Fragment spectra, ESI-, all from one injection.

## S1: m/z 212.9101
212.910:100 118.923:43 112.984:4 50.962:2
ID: Likely inorganic or metal-containing ion. A better scan would help confirm this. (p = 0.78). Eluted at 14.7 min. CE 21.5.

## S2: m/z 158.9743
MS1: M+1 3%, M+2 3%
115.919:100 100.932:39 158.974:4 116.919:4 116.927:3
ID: Likely inorganic or metal-containing ion. (p = 0.80). Eluted at 14.6 min. CE 21.5.

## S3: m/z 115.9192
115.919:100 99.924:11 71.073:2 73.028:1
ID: Likely inorganic or metal-containing ion. A better scan would help confirm this. (p = 0.78). Eluted at 14.6 min. CE 21.5.

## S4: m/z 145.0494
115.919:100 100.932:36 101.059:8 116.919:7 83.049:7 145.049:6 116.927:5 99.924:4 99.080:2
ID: Likely inorganic or metal-containing ion. (p = 0.80) The spectrum may be mixed. Eluted at 14.6 min. CE 21.5.

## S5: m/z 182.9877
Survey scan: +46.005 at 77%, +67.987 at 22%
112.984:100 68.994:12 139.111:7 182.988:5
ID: Likely inorganic or metal-containing ion. A better scan would help confirm this. (p = 0.78). Eluted at 14.5 min. CE 21.5.

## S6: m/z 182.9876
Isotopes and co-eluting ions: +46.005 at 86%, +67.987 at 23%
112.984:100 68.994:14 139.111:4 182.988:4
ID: Likely inorganic or metal-containing ion. A better scan would help confirm this. (p = 0.78). Eluted at 14.7 min. CE 21.5.

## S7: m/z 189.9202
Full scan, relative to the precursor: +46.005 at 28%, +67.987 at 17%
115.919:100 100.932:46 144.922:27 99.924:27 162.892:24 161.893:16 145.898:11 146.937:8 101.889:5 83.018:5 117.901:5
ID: Likely inorganic or metal-containing ion. (p = 0.80). Eluted at 14.5 min. CE 21.5.

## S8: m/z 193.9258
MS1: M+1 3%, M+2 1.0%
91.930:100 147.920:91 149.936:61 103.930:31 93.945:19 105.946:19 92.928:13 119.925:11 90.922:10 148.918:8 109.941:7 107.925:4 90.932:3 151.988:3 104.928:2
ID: Likely inorganic or metal-containing ion. (p = 0.80). Eluted at 14.6 min. CE 21.5.

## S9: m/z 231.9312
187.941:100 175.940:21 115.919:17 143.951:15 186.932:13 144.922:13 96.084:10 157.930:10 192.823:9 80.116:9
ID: Likely inorganic or metal-containing ion. (p = 0.80). Eluted at 14.6 min. CE 21.5.

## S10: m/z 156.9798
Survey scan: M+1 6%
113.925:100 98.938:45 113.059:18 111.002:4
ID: Likely inorganic or metal-containing ion. (p = 0.80). Eluted at 14.6 min. CE 21.5.

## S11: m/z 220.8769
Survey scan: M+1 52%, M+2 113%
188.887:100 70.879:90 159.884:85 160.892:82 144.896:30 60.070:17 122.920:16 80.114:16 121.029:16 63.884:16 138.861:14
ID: Likely inorganic or metal-containing ion. (p = 0.80). Eluted at 14.6 min. CE 21.5.

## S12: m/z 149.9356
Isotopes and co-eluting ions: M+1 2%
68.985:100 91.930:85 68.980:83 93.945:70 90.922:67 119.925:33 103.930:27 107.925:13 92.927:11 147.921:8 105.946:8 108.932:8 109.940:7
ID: Likely inorganic or metal-containing ion. (p = 0.80). Eluted at 14.6 min. CE 21.5.

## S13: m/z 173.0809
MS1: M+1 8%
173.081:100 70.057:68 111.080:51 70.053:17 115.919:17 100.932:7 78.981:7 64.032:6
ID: Likely inorganic or metal-containing ion. A better scan would help confirm this. (p = 0.78). Eluted at 14.5 min. CE 21.5.

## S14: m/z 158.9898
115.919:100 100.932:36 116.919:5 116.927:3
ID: Likely inorganic or metal-containing ion. (p = 0.80) The spectrum may be mixed. Eluted at 14.7 min. CE 21.5.

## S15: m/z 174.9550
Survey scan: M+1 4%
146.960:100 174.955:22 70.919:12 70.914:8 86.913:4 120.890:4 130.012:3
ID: Likely inorganic or metal-containing ion. A better scan would help confirm this. (p = 0.78). Eluted at 14.6 min. CE 21.5.

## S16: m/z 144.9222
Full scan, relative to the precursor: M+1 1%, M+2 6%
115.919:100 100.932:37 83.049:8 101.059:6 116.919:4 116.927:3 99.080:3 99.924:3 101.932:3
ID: Likely inorganic or metal-containing ion. (p = 0.80). Eluted at 14.6 min. CE 21.5.

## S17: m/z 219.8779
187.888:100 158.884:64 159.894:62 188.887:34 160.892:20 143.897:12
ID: Likely inorganic or metal-containing ion. (p = 0.80). Eluted at 14.6 min. CE 21.5.

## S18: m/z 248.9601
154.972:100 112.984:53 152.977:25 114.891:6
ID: Likely inorganic or metal-containing ion. (p = 0.80). Eluted at 14.6 min. CE 21.5.

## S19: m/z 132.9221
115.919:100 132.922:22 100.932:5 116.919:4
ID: Likely inorganic or metal-containing ion. A better scan would help confirm this. (p = 0.78). Eluted at 14.5 min. CE 21.5.

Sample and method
Species: Solanum lycopersicum
Mass spectrometer: Thermo Q Exactive Plus Orbitrap
Study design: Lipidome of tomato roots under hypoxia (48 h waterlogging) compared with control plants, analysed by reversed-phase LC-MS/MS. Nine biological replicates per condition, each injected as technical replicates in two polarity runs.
Strain: Moneymaker
Extract: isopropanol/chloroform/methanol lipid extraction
Method: C30 reversed phase, negative mode
Material: roots
Treatment: hypoxia (48 h waterlogging)
Data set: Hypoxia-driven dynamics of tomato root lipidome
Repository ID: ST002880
